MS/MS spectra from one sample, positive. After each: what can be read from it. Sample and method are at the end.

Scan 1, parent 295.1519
pk 90.977 0.331 / pk 109.101 0.023 / pk 123.042 0.307 (C5H8NaO2+) / pk 123.081 0.039 / pk 137.057 0.069 (C6H10NaO2+) / pk 158.964 0.127 / pk 177.088 0.026 / pk 179.068 0.436 (C8H12NaO3+) / pk 181.084 0.034 / pk 195.099 0.389 (C9H16NaO3+) / pk 207.100 0.040 / pk 221.115 0.036 / pk 226.952 0.028 / pk 235.131 0.027 / pk 237.110 1.000 (C11H18NaO4+ loss of C3H6O) / pk 295.152 0.817 (C14H24NaO5+ (precursor))
Annotation: Tentative composition C14H24NaO5+. Estimated probability 0.58. Retention time: 683 s.

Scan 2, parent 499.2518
pk 90.977 0.440 / pk 121.062 0.125 (C6H10NaO+) / pk 123.042 1.000 (C5H8NaO2+) / pk 137.057 0.394 (C6H10NaO2+) / pk 158.964 0.347 / pk 177.089 0.118 (C9H14NaO2+) / pk 179.068 0.285 (C8H12NaO3+) / pk 181.084 0.376 (C8H14NaO3+) / pk 193.083 0.163 (C9H14NaO3+) / pk 195.099 0.302 (C9H16NaO3+) / pk 197.078 0.187 (C8H14NaO4+) / pk 223.094 0.120 (C10H16NaO4+) / pk 226.952 0.346 / pk 235.130 0.128 (C12H20NaO3+) / pk 237.110 0.655 (C11H18NaO4+) / pk 251.125 0.155 (C12H20NaO4+) / pk 295.151 0.243 (C14H24NaO5+) / pk 311.146 0.218 (C14H24NaO6+) / pk 351.178 0.159 (C17H28NaO6+) / pk 369.189 0.156 (C17H30NaO7+) / pk 425.214 0.123 (C20H34NaO8+ loss of C3H6O2) / pk 499.250 0.581 (C23H40NaO10+ (precursor))
Annotation: Tentative composition C23H40NaO10+. Estimated probability 0.75. Retention time: 693 s.

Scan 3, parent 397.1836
pk 121.063 0.077 (C6H10NaO+) / pk 123.042 0.415 (C5H8NaO2+) / pk 137.057 0.140 (C6H10NaO2+) / pk 153.052 0.046 (C6H10NaO3+) / pk 173.096 0.151 (C12H13O+) / pk 175.112 0.052 (C12H15O+) / pk 177.089 0.073 (C9H14NaO2+) / pk 179.068 0.097 (C8H12NaO3+) / pk 181.084 0.061 (C8H14NaO3+) / pk 191.107 0.220 (C12H15O2+) / pk 193.084 0.222 (C9H14NaO3+) / pk 195.099 0.062 (C9H16NaO3+) / pk 207.099 0.133 (C10H16NaO3+) / pk 209.079 1.000 (C9H14NaO4+) / pk 223.095 0.071 (C10H16NaO4+) / pk 237.110 0.493 (C11H18NaO4+) / pk 239.089 0.053 (C10H16NaO5+) / pk 267.121 0.186 (C12H20NaO5+) / pk 323.147 0.090 (C15H24NaO6+ loss of C3H6O2) / pk 365.158 0.064 (C17H26NaO7+ loss of CH4O) / pk 379.300 0.093 / pk 397.181 0.788 (C18H30NaO8+ (precursor))
Annotation: Likely formula C18H30O8 ([M+Na]+, ion C18H30NaO8+). Estimated probability 0.89. Retention time: 686 s.

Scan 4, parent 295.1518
pk 90.977 0.455 / pk 123.042 0.317 (C5H8NaO2+) / pk 123.081 0.033 / pk 137.057 0.069 (C6H10NaO2+) / pk 158.964 0.206 / pk 177.089 0.029 / pk 179.068 0.437 (C8H12NaO3+) / pk 181.084 0.047 (C8H14NaO3+) / pk 195.099 0.421 (C9H16NaO3+) / pk 207.099 0.054 (C10H16NaO3+ loss of C4H8O2) / pk 221.115 0.053 (C11H18NaO3+ loss of C3H6O2) / pk 226.951 0.037 / pk 235.130 0.030 / pk 237.110 1.000 (C11H18NaO4+ loss of C3H6O) / pk 295.152 0.932 (C14H24NaO5+ (precursor))
Annotation: Tentative composition C14H24NaO5+. Estimated probability 0.58. Retention time: 695 s.

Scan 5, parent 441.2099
pk 121.063 0.151 (C6H10NaO+) / pk 123.042 1.000 (C5H8NaO2+) / pk 137.057 0.341 (C6H10NaO2+) / pk 177.089 0.090 (C9H14NaO2+) / pk 179.068 0.207 (C8H12NaO3+) / pk 181.084 0.198 (C8H14NaO3+) / pk 193.084 0.209 (C9H14NaO3+) / pk 195.099 0.166 (C9H16NaO3+) / pk 197.079 0.214 (C8H14NaO4+) / pk 209.079 0.116 (C9H14NaO4+) / pk 211.094 0.070 (C9H16NaO4+) / pk 223.095 0.064 (C10H16NaO4+) / pk 235.130 0.114 (C12H20NaO3+) / pk 237.110 0.442 (C11H18NaO4+) / pk 251.126 0.278 (C12H20NaO4+) / pk 253.105 0.131 (C11H18NaO5+) / pk 253.141 0.073 (C12H22NaO4+) / pk 267.121 0.093 (C12H20NaO5+) / pk 293.136 0.091 (C14H22NaO5+) / pk 295.152 0.073 (C14H24NaO5+) / pk 311.147 0.266 (C14H24NaO6+) / pk 367.171 0.104
Annotation: Likely formula C20H34O9 ([M+Na]+, ion C20H34NaO9+). Estimated probability 0.87. Retention time: 689 s.

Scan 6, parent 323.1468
pk 123.042 0.058 (C5H8NaO2+) / pk 125.021 0.013 (C4H6NaO3+) / pk 137.057 0.021 (C6H10NaO2+) / pk 177.089 0.054 (C9H14NaO2+) / pk 179.068 0.012 (C8H12NaO3+) / pk 191.068 0.024 (C9H12NaO3+) / pk 193.084 0.041 (C9H14NaO3+) / pk 195.099 0.008 / pk 205.083 0.008 / pk 209.079 0.049 (C9H14NaO4+) / pk 219.100 0.021 (C11H16NaO3+) / pk 221.115 0.008 / pk 223.094 0.023 (C10H16NaO4+) / pk 235.094 0.009 / pk 235.131 0.136 (C12H20NaO3+ loss of C3H4O3) / pk 237.110 0.024 (C11H18NaO4+ loss of C4H6O2) / pk 249.111 0.012 (C12H18NaO4+ loss of C3H6O2) / pk 263.125 0.013 (C13H20NaO4+ loss of C2H4O2) / pk 265.105 0.285 (C12H18NaO5+ loss of C3H6O) / pk 277.142 0.021 (C14H22NaO4+ loss of CH2O2) / pk 305.137 0.014 (C15H22NaO5+ loss of H2O) / pk 323.147 1.000 (C15H24NaO6+ (precursor))
Annotation: Likely formula C15H24O6 ([M+Na]+, ion C15H24NaO6+). Estimated probability 0.89. Retention time: 685 s.

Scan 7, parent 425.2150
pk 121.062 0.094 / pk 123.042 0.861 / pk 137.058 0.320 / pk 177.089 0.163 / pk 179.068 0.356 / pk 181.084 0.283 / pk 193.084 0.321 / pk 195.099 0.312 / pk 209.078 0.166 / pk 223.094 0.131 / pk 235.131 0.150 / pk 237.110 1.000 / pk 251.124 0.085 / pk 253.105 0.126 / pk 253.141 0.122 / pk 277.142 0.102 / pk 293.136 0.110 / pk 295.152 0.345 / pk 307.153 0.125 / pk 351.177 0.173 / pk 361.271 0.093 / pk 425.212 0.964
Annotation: Formula candidates: C20H34NaO8+, score 0.26. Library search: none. Retention time: 689 s.

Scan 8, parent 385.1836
pk 97.065 0.074 (C6H9O+) / pk 121.063 0.080 (C6H10NaO+) / pk 123.042 1.000 (C5H8NaO2+) / pk 123.080 0.085 (C8H11O+) / pk 125.021 0.073 (C4H6NaO3+) / pk 137.057 0.575 (C6H10NaO2+) / pk 177.089 0.122 (C9H14NaO2+) / pk 179.068 0.202 (C8H12NaO3+) / pk 181.083 0.148 (C8H14NaO3+) / pk 183.063 0.076 (C7H12NaO4+) / pk 193.084 0.193 (C9H14NaO3+) / pk 195.099 0.070 (C9H16NaO3+) / pk 197.079 0.515 (C8H14NaO4+) / pk 209.078 0.068 (C9H14NaO4+) / pk 223.094 0.101 (C10H16NaO4+) / pk 237.110 0.701 (C11H18NaO4+) / pk 251.125 0.074 (C12H20NaO4+) / pk 255.121 0.224 (C11H20NaO5+) / pk 301.180 0.066 / pk 311.147 0.351 (C14H24NaO6+ loss of C3H6O2) / pk 329.174 0.085 / pk 385.183 0.757 (C17H30NaO8+ (precursor))
Annotation: Tentative composition C17H30NaO8+. Estimated probability 0.62. Retention time: 679 s.

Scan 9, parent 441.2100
pk 121.063 0.135 (C6H10NaO+) / pk 123.042 1.000 (C5H8NaO2+) / pk 123.080 0.077 (C8H11O+) / pk 137.057 0.323 (C6H10NaO2+) / pk 153.053 0.063 (C6H10NaO3+) / pk 165.052 0.094 (C7H10NaO3+) / pk 177.088 0.107 (C9H14NaO2+) / pk 179.068 0.173 (C8H12NaO3+) / pk 181.083 0.172 (C8H14NaO3+) / pk 193.084 0.224 (C9H14NaO3+) / pk 195.099 0.097 (C9H16NaO3+) / pk 197.078 0.148 (C8H14NaO4+) / pk 209.078 0.129 (C9H14NaO4+) / pk 223.095 0.079 (C10H16NaO4+) / pk 235.131 0.148 (C12H20NaO3+) / pk 237.110 0.420 (C11H18NaO4+) / pk 251.126 0.280 (C12H20NaO4+) / pk 253.106 0.167 (C11H18NaO5+) / pk 253.141 0.091 (C12H22NaO4+) / pk 293.136 0.099 (C14H22NaO5+) / pk 311.147 0.230 (C14H24NaO6+) / pk 367.173 0.092 (C17H28NaO7+ loss of C3H6O2)
Annotation: Likely formula C20H34O9 ([M+Na]+, ion C20H34NaO9+). Estimated probability 0.87. Retention time: 683 s.

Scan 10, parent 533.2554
pk 123.042 0.308 / pk 137.057 0.151 / pk 151.073 0.022 / pk 165.052 0.027 / pk 179.068 0.046 / pk 181.084 0.052 / pk 193.083 0.042 / pk 195.100 0.038 / pk 197.079 0.118 / pk 211.094 0.064 / pk 223.094 0.023 / pk 237.110 0.084 (C11H15N3O3+•) / pk 251.126 0.035 / pk 255.121 0.034 / pk 271.115 0.040 / pk 311.147 0.055 / pk 403.319 0.023 / pk 471.254 0.027 (C32H31N4+ loss of CH2O3) / pk 500.222 0.083 (C32H28N4O2+•) / pk 505.262 0.036 / pk 515.244 0.615 (C33H31N4O2+ loss of H2O) / pk 533.255 1.000 (C33H33N4O3+ (precursor))
Annotation: Likely formula C33H32N4O3 ([M+H]+, ion C33H33N4O3+). Class: Tetrapyrroles and derivatives. This scan alone may not settle the call. Estimated probability 0.75. Retention time: 688 s.

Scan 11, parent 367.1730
pk 121.062 0.171 (C6H10NaO+) / pk 123.042 0.921 (C5H8NaO2+) / pk 125.021 0.125 (C4H6NaO3+) / pk 137.057 0.664 (C6H10NaO2+) / pk 163.073 0.080 (C8H12NaO2+) / pk 177.089 0.090 (C9H14NaO2+) / pk 179.068 0.423 (C8H12NaO3+) / pk 181.084 0.098 (C8H14NaO3+) / pk 193.084 0.237 (C9H14NaO3+) / pk 195.100 0.162 (C9H16NaO3+) / pk 209.078 0.111 (C9H14NaO4+) / pk 235.095 0.078 (C11H16NaO4+) / pk 235.130 0.107 (C12H20NaO3+) / pk 237.110 0.971 (C11H18NaO4+) / pk 249.110 0.080 (C12H18NaO4+) / pk 265.141 0.081 (C13H22NaO4+) / pk 279.157 0.088 (C14H24NaO4+ loss of C3H4O3) / pk 293.136 0.181 (C14H22NaO5+ loss of C3H6O2) / pk 307.152 0.090 (C15H24NaO5+ loss of C2H4O2) / pk 309.131 0.121 (C14H22NaO6+ loss of C3H6O) / pk 309.168 0.169 (C15H26NaO5+ loss of C2H2O2) / pk 367.173 1.000 (C17H28NaO7+ (precursor))
Annotation: Likely formula C17H28O7 ([M+Na]+, ion C17H28NaO7+). Estimated probability 0.85. Retention time: 697 s.

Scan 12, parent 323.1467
pk 121.062 0.010 / pk 123.042 0.056 (C5H8NaO2+) / pk 123.080 0.014 (C8H11O+) / pk 125.021 0.007 / pk 137.057 0.023 (C6H10NaO2+) / pk 177.089 0.044 (C9H14NaO2+) / pk 179.068 0.019 (C8H12NaO3+) / pk 191.067 0.027 (C9H12NaO3+) / pk 193.083 0.049 (C9H14NaO3+) / pk 205.083 0.015 (C10H14NaO3+) / pk 209.079 0.049 (C9H14NaO4+) / pk 219.100 0.021 (C11H16NaO3+) / pk 221.115 0.008 / pk 223.095 0.020 (C10H16NaO4+) / pk 235.131 0.145 (C12H20NaO3+ loss of C3H4O3) / pk 237.109 0.029 (C11H18NaO4+ loss of C4H6O2) / pk 249.110 0.013 (C12H18NaO4+ loss of C3H6O2) / pk 263.125 0.013 (C13H20NaO4+ loss of C2H4O2) / pk 265.105 0.292 (C12H18NaO5+ loss of C3H6O) / pk 277.140 0.028 (C14H22NaO4+ loss of CH2O2) / pk 305.136 0.010 / pk 323.147 1.000 (C15H24NaO6+ (precursor))
Annotation: Likely formula C15H24O6 ([M+Na]+, ion C15H24NaO6+). Estimated probability 0.89. Retention time: 697 s.

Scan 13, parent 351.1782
pk 81.070 0.036 (C6H9+) / pk 95.085 0.039 (C7H11+) / pk 109.102 0.033 / pk 123.042 0.177 (C5H8NaO2+) / pk 137.058 0.029 / pk 177.089 0.028 / pk 179.068 0.101 (C8H12NaO3+) / pk 181.084 0.031 / pk 193.084 0.086 (C9H14NaO3+) / pk 209.078 0.032 / pk 233.115 0.096 (C12H18NaO3+) / pk 235.094 0.246 (C11H16NaO4+) / pk 235.131 0.026 / pk 237.110 0.094 (C11H18NaO4+) / pk 251.126 0.047 (C12H20NaO4+) / pk 277.141 0.035 (C14H22NaO4+ loss of C3H6O2) / pk 283.116 0.028 / pk 291.120 0.033 / pk 291.157 0.066 (C15H24NaO4+ loss of C2H4O2) / pk 293.136 0.863 (C14H22NaO5+ loss of C3H6O) / pk 334.330 0.112 / pk 351.178 1.000 (C17H28NaO6+ (precursor))
Annotation: Likely formula C17H28O6 ([M+Na]+, ion C17H28NaO6+). Estimated probability 0.87. Retention time: 689 s.

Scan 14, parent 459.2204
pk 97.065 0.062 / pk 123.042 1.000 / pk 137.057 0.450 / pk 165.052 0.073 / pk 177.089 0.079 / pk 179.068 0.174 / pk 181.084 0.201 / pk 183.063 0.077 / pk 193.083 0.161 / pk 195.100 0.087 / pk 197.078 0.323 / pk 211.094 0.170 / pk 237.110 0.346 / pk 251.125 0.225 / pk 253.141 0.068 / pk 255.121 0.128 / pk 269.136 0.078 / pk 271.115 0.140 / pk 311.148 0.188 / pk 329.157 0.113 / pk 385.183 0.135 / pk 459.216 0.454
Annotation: Likely magnesium adduct ion: MgC16H38N3O8Cl+. Estimated probability 0.57. Retention time: 695 s.

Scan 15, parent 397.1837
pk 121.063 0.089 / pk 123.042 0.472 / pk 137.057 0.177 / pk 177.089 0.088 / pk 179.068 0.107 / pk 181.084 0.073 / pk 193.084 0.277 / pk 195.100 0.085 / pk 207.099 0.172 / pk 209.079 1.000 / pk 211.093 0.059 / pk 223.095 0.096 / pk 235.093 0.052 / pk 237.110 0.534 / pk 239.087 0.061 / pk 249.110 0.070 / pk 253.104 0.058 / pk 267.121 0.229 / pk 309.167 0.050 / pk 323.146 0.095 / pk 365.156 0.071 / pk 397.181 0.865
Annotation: Formula candidates: C18H30NaO8+, score 0.36. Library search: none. Retention time: 693 s.

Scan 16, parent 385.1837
pk 121.062 0.094 (C6H10NaO+) / pk 123.042 1.000 (C5H8NaO2+) / pk 123.080 0.059 (C8H11O+) / pk 125.021 0.069 (C4H6NaO3+) / pk 137.057 0.551 (C6H10NaO2+) / pk 177.089 0.111 (C9H14NaO2+) / pk 179.068 0.218 (C8H12NaO3+) / pk 181.084 0.172 (C8H14NaO3+) / pk 183.063 0.093 (C7H12NaO4+) / pk 193.084 0.179 (C9H14NaO3+) / pk 195.099 0.089 (C9H16NaO3+) / pk 197.079 0.496 (C8H14NaO4+) / pk 209.078 0.070 (C9H14NaO4+) / pk 223.094 0.076 (C10H16NaO4+) / pk 237.110 0.708 (C11H18NaO4+) / pk 251.125 0.088 (C12H20NaO4+) / pk 253.104 0.056 (C11H18NaO5+) / pk 255.121 0.260 (C11H20NaO5+) / pk 279.120 0.067 (C13H20NaO5+) / pk 293.137 0.084 / pk 311.147 0.337 (C14H24NaO6+ loss of C3H6O2) / pk 385.182 0.858 (C17H30NaO8+ (precursor))
Annotation: Tentative composition C17H30NaO8+. Estimated probability 0.62. Retention time: 693 s.

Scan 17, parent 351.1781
pk 95.086 0.024 / pk 109.101 0.061 (C8H13+) / pk 123.042 0.161 (C5H8NaO2+) / pk 123.080 0.025 / pk 123.117 0.024 / pk 137.058 0.032 / pk 137.096 0.020 / pk 151.148 0.027 / pk 179.068 0.083 (C8H12NaO3+) / pk 193.084 0.071 (C9H14NaO3+) / pk 221.115 0.019 / pk 233.115 0.078 (C12H18NaO3+) / pk 235.094 0.281 (C11H16NaO4+) / pk 235.131 0.028 / pk 237.110 0.088 (C11H18NaO4+) / pk 249.146 0.024 / pk 251.125 0.044 (C12H20NaO4+) / pk 277.141 0.034 / pk 291.121 0.034 / pk 291.156 0.054 (C15H24NaO4+ loss of C2H4O2) / pk 293.136 0.871 (C14H22NaO5+ loss of C3H6O) / pk 351.178 1.000 (C17H28NaO6+ (precursor))
Annotation: Likely formula C17H28O6 ([M+Na]+, ion C17H28NaO6+). Estimated probability 0.87. Retention time: 682 s.

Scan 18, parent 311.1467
pk 80.023 0.029 / pk 95.047 0.027 (C4H8NaO+) / pk 97.065 0.022 (C6H9O+) / pk 121.062 0.062 (C6H10NaO+) / pk 123.042 0.471 (C5H8NaO2+) / pk 125.021 0.091 (C4H6NaO3+) / pk 137.057 0.145 (C6H10NaO2+) / pk 139.074 0.023 (C6H12NaO2+) / pk 153.053 0.021 (C6H10NaO3+) / pk 179.068 0.144 (C8H12NaO3+) / pk 181.084 0.257 (C8H14NaO3+) / pk 193.084 0.167 (C9H14NaO3+) / pk 195.099 0.064 (C9H16NaO3+) / pk 197.078 0.021 (C8H14NaO4+) / pk 207.099 0.063 (C10H16NaO3+) / pk 209.079 0.022 (C9H14NaO4+) / pk 223.094 0.131 (C10H16NaO4+ loss of C4H8O2) / pk 237.110 0.506 (C11H18NaO4+ loss of C3H6O2) / pk 251.126 0.030 (C12H20NaO4+ loss of C2H4O2) / pk 253.105 0.114 (C11H18NaO5+ loss of C3H6O) / pk 253.142 0.066 (C12H22NaO4+ loss of C2H2O2) / pk 311.146 1.000 (C14H24NaO6+ (precursor))
Annotation: Likely formula C14H24O6 ([M+Na]+, ion C14H24NaO6+). Estimated probability 0.86. Retention time: 685 s.

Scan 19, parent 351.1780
pk 109.102 0.020 / pk 123.042 0.156 (C5H8NaO2+) / pk 123.081 0.024 / pk 137.058 0.019 / pk 163.074 0.019 / pk 177.090 0.019 / pk 179.068 0.103 (C8H12NaO3+) / pk 181.084 0.025 / pk 193.083 0.071 (C9H14NaO3+) / pk 195.100 0.023 / pk 233.115 0.080 (C12H18NaO3+) / pk 235.094 0.247 (C11H16NaO4+) / pk 235.129 0.029 / pk 237.110 0.085 (C11H18NaO4+) / pk 251.125 0.047 (C12H20NaO4+) / pk 263.126 0.018 / pk 277.142 0.025 / pk 283.116 0.027 / pk 291.121 0.029 / pk 291.157 0.053 (C15H24NaO4+ loss of C2H4O2) / pk 293.136 0.788 (C14H22NaO5+ loss of C3H6O) / pk 351.178 1.000 (C17H28NaO6+ (precursor))
Annotation: Likely formula C17H28O6 ([M+Na]+, ion C17H28NaO6+). Estimated probability 0.88. Retention time: 696 s.

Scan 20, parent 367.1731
pk 114.962 0.120 / pk 121.062 0.182 (C6H10NaO+) / pk 123.042 0.812 (C5H8NaO2+) / pk 123.080 0.074 (C8H11O+) / pk 125.021 0.132 (C4H6NaO3+) / pk 137.057 0.606 (C6H10NaO2+) / pk 165.053 0.065 (C7H10NaO3+) / pk 177.089 0.083 (C9H14NaO2+) / pk 179.068 0.388 (C8H12NaO3+) / pk 181.084 0.109 (C8H14NaO3+) / pk 193.084 0.224 (C9H14NaO3+) / pk 195.100 0.125 (C9H16NaO3+) / pk 209.079 0.107 (C9H14NaO4+) / pk 223.094 0.086 (C10H16NaO4+) / pk 235.095 0.069 (C11H16NaO4+) / pk 235.130 0.087 (C12H20NaO3+) / pk 237.110 0.869 (C11H18NaO4+) / pk 249.109 0.096 (C12H18NaO4+) / pk 293.136 0.191 (C14H22NaO5+ loss of C3H6O2) / pk 309.131 0.160 (C14H22NaO6+ loss of C3H6O) / pk 309.167 0.150 (C15H26NaO5+ loss of C2H2O2) / pk 367.173 1.000 (C17H28NaO7+ (precursor))
Annotation: Likely formula C17H28O7 ([M+Na]+, ion C17H28NaO7+). Estimated probability 0.85. Retention time: 690 s.

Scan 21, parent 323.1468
pk 97.065 0.009 / pk 111.005 0.010 / pk 123.042 0.064 (C5H8NaO2+) / pk 123.081 0.010 / pk 137.058 0.025 (C6H10NaO2+) / pk 177.089 0.049 (C9H14NaO2+) / pk 179.068 0.019 (C8H12NaO3+) / pk 191.068 0.027 (C9H12NaO3+) / pk 193.084 0.057 (C9H14NaO3+) / pk 195.099 0.010 / pk 205.084 0.011 / pk 209.079 0.053 (C9H14NaO4+) / pk 219.099 0.023 (C11H16NaO3+) / pk 223.093 0.019 (C10H16NaO4+) / pk 235.131 0.136 (C12H20NaO3+ loss of C3H4O3) / pk 237.110 0.031 (C11H18NaO4+ loss of C4H6O2) / pk 249.110 0.014 (C12H18NaO4+ loss of C3H6O2) / pk 263.125 0.011 (C13H20NaO4+ loss of C2H4O2) / pk 265.105 0.286 (C12H18NaO5+ loss of C3H6O) / pk 277.141 0.027 (C14H22NaO4+ loss of CH2O2) / pk 305.137 0.014 (C15H22NaO5+ loss of H2O) / pk 323.147 1.000 (C15H24NaO6+ (precursor))
Annotation: Likely formula C15H24O6 ([M+Na]+, ion C15H24NaO6+). Estimated probability 0.89. Retention time: 690 s.

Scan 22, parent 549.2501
pk 123.042 0.208 / pk 137.058 0.087 (C6H7N3O+•) / pk 181.083 0.026 / pk 193.084 0.037 / pk 195.099 0.023 / pk 197.079 0.072 (C8H11N3O3+•) / pk 211.094 0.054 / pk 239.089 0.021 / pk 271.115 0.037 / pk 436.227 0.034 (C30H30NO2+) / pk 437.236 0.045 (C30H31NO2+•) / pk 447.173 0.022 (C32H21N3+•) / pk 461.199 0.027 (C31H27NO3+•) / pk 465.229 0.123 (C29H29N4O2+ loss of C4H4O2) / pk 476.220 0.143 (C30H28N4O2+•) / pk 477.264 0.055 / pk 490.237 0.022 / pk 493.222 0.142 / pk 503.245 0.193 (C32H31N4O2+ loss of CH2O2) / pk 505.264 0.093 / pk 521.256 0.195 (C32H33N4O3+ loss of CO) / pk 549.250 1.000 (C33H33N4O4+ (precursor))
Annotation: Likely formula C33H32N4O4 ([M+H]+, ion C33H33N4O4+). This scan alone may not settle the call. Estimated probability 0.84. Retention time: 692 s.
Structure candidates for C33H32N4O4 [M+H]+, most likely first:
- C=Cc1c(C)c2cc3nc4c5c6nc(cc7[nH]c(cc1[nH]2)c(C)c7CC)C(C)=C6C(=O)OC5(O)C(=O)CCC4C3C: 0.29
- C=CC1=C(C)c2cc3[nH]c(c4c5[nH]c(cc6nc(cc1n2)C(C)=C6CC)c(C)c5C(=O)OC4=O)C(CCC=O)C3C (in silico): 0.03
- not listed: 0.68

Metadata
Source given for the study: Coral
Mass spectrometer: Q Exactive
Study: Coral Organelles
